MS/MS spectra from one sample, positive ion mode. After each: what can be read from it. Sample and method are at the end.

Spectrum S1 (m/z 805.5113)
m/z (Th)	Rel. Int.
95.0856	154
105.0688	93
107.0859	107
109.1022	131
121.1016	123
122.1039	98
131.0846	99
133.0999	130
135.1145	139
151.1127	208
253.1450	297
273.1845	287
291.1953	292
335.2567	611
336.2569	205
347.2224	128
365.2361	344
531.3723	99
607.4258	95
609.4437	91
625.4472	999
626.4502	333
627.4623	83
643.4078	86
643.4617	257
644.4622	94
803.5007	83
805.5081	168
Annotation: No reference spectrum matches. Formula: undetermined. Losses from the precursor: C6H12O6 to 625.4472. Low-mass fragments fit 121.1016 C9H13+, 107.0859 C8H11+, 95.0856 C7H11+. Eluted at 609 s.

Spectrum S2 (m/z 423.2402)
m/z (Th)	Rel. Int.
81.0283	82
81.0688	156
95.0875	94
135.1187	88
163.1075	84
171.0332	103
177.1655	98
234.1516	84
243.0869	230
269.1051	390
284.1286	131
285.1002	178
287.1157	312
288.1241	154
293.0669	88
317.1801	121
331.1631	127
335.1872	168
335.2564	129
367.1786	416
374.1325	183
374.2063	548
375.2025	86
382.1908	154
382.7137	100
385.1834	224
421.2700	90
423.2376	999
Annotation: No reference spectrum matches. Formula: undetermined. Losses from the precursor: C4H8 to 367.1786. Low-mass fragments fit 163.1075 C6H15N2O3+. Eluted at 582 s.

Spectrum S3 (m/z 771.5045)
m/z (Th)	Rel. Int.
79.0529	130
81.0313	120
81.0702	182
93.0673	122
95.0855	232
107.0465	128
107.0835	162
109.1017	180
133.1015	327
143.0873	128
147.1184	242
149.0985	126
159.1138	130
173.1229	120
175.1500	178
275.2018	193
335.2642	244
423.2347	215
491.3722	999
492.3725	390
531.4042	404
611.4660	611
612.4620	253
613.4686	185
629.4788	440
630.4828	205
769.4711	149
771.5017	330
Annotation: Ion formula probably C45H71O10+. Eluted at 583 s.

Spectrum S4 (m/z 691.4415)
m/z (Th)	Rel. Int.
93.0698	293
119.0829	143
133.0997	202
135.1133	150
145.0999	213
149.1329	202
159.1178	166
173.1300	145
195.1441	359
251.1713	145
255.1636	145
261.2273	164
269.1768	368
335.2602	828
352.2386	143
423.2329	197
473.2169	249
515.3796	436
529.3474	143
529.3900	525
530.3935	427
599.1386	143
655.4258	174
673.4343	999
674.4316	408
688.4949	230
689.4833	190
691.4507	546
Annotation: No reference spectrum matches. Formula: undetermined. Losses from the precursor: C6H10O5 to 529.3900. Low-mass fragments fit 149.1329 C11H17+, 135.1133 C5H15N2O2+, 93.0698 C7H9+. Eluted at 582 s.

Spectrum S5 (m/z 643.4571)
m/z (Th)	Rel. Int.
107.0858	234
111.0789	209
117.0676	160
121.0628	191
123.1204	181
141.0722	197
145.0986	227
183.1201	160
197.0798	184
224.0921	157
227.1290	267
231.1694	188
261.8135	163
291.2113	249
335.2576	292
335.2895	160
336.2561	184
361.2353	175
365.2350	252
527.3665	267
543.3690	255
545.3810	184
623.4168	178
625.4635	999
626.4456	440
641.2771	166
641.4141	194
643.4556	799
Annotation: Ion formula probably C39H63O7+. This scan alone may not settle the call. Some main peaks are unassigned, so the spectrum may be mixed. Eluted at 604 s.

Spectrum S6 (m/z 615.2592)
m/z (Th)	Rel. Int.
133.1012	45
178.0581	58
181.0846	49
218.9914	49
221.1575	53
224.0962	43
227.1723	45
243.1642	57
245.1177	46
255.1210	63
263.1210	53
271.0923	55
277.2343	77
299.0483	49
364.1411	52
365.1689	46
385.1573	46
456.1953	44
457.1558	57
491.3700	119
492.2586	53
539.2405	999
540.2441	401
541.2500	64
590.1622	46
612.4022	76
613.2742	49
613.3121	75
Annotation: Ion formula probably C35H36N4NaO5+. Another ion of the same compound would help confirm this. Eluted at 589 s.

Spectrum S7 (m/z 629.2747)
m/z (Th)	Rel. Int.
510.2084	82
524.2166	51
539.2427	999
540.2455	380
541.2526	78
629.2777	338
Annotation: C36H38N4NaO5+; most likely C36H38N4O5 as [M+Na]+. No structure assigned. Eluted at 607 s.

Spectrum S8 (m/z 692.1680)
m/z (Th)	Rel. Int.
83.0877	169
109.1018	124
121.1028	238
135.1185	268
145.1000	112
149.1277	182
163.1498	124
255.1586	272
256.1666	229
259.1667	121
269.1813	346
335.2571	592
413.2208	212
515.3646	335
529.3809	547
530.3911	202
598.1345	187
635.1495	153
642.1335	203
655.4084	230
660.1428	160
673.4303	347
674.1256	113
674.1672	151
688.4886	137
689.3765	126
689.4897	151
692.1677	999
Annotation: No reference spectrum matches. Formula: undetermined. Losses from the precursor: CH4O to 660.1428. Low-mass fragments fit 109.1018 C8H13+. Eluted at 581 s.

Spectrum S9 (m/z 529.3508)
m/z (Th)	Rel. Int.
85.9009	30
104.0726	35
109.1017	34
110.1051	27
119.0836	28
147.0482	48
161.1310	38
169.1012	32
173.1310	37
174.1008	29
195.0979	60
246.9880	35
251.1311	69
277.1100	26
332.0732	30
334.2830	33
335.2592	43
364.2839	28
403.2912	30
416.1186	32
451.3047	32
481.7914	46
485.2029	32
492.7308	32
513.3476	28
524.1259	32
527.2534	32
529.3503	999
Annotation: Ion formula probably C30H50NaO6+. This scan alone may not settle the call. Eluted at 606 s.

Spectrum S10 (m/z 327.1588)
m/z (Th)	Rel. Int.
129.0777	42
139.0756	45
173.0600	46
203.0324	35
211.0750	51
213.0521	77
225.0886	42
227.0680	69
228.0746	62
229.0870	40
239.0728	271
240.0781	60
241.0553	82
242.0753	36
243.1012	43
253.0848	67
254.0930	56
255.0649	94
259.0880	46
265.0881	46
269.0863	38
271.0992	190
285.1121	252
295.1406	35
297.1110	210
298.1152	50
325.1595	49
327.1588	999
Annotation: The ion is C20H23O4+. This scan alone may not settle the call. Eluted at 580 s.

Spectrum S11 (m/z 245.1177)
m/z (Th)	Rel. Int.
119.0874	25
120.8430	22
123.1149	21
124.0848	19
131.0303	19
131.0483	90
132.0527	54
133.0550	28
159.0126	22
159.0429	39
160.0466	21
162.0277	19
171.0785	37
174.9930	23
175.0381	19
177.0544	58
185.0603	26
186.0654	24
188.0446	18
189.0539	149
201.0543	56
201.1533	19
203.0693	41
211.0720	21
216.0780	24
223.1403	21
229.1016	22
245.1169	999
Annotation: C15H17O3+; most likely C15H16O3 as [M+H]+. No structure assigned. Eluted at 602 s.

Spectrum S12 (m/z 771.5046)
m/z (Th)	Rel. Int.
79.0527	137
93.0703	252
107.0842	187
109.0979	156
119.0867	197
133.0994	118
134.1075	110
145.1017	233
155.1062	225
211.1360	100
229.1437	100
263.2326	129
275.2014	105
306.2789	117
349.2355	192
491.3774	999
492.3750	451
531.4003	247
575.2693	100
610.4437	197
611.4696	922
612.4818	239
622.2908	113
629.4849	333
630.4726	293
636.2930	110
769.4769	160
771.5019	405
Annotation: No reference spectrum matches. Formula: undetermined. Low-mass fragments fit 145.1017 C11H13+, 93.0703 C7H9+. Eluted at 584 s.

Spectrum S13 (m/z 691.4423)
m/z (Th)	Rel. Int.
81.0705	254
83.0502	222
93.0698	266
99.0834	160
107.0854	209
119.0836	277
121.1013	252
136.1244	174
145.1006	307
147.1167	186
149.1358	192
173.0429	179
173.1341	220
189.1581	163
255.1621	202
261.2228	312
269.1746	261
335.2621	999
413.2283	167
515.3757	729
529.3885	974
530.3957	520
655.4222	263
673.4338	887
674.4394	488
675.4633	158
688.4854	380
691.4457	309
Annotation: Ion formula probably C39H63O10+. This scan alone may not settle the call. Eluted at 583 s.

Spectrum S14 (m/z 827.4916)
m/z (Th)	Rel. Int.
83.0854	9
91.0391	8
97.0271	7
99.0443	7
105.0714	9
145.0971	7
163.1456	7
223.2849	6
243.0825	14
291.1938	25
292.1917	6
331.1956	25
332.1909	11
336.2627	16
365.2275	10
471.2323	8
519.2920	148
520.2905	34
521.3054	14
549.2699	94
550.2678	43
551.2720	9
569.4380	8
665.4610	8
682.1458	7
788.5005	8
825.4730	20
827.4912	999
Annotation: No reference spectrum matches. Formula: undetermined. Low-mass fragments fit 99.0443 C5H7O2+, 91.0391 C3H7O3+, 83.0854 C6H11+. Eluted at 604 s.

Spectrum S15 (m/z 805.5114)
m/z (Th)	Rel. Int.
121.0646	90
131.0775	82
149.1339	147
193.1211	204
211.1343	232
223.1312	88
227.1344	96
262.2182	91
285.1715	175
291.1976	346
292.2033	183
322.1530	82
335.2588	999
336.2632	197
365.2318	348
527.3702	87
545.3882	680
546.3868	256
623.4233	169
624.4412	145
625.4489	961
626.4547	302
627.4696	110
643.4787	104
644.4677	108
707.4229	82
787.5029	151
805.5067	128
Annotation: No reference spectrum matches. Formula: undetermined. Losses from the precursor: C6H12O6 to 625.4489. Low-mass fragments fit 121.0646 C8H9O+. Eluted at 592 s.

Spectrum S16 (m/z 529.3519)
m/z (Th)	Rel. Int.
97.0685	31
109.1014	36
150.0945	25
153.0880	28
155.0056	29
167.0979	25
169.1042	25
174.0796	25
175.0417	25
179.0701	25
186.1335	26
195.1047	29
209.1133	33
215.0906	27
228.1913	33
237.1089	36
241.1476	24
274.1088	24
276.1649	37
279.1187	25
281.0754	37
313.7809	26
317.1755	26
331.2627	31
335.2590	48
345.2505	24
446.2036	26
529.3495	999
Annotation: Ion formula probably C30H50NaO6+. This scan alone may not settle the call. Eluted at 607 s.

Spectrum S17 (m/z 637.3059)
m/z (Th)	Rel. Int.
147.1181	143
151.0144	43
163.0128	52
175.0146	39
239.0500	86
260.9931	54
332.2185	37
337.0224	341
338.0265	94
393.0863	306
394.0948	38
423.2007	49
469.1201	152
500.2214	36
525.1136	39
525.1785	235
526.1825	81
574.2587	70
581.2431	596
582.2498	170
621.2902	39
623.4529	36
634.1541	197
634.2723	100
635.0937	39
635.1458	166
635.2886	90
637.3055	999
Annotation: Peaks explained: 581.2431 C29H43O8P2+, 393.0863 C15H23O8P2+, 337.0224 C11H15O8P2+. Ion formula probably C33H51O8P2+. Eluted at 593 s.
Structure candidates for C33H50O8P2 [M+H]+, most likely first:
CC(C)(C)c1ccc(OP2(=O)OCC3(CO2)COP(=O)(Oc2ccc(C(C)(C)C)cc2C(C)(C)C)OC3)c(C(C)(C)C)c1 0.47
other 0.53

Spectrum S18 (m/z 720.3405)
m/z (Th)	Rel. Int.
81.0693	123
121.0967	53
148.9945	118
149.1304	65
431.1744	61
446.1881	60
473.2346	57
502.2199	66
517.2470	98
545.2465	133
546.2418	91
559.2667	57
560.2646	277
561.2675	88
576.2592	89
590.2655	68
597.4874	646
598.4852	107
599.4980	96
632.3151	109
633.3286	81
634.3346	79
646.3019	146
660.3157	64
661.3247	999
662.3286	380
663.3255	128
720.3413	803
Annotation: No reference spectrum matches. Formula: undetermined. Low-mass fragments fit 121.0967 C4H13N2O2+, 81.0693 C6H9+. Eluted at 591 s.

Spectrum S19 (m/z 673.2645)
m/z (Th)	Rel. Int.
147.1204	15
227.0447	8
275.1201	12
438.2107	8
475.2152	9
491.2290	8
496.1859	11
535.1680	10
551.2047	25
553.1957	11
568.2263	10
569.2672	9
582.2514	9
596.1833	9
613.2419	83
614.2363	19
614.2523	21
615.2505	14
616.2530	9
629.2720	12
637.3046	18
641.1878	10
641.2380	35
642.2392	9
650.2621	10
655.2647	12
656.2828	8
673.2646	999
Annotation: Ion formula probably C36H42NaO11+. This scan alone may not settle the call. Eluted at 591 s.

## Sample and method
Sample origin: Citrus sinensis
Instrument: maXis 4G
Preparation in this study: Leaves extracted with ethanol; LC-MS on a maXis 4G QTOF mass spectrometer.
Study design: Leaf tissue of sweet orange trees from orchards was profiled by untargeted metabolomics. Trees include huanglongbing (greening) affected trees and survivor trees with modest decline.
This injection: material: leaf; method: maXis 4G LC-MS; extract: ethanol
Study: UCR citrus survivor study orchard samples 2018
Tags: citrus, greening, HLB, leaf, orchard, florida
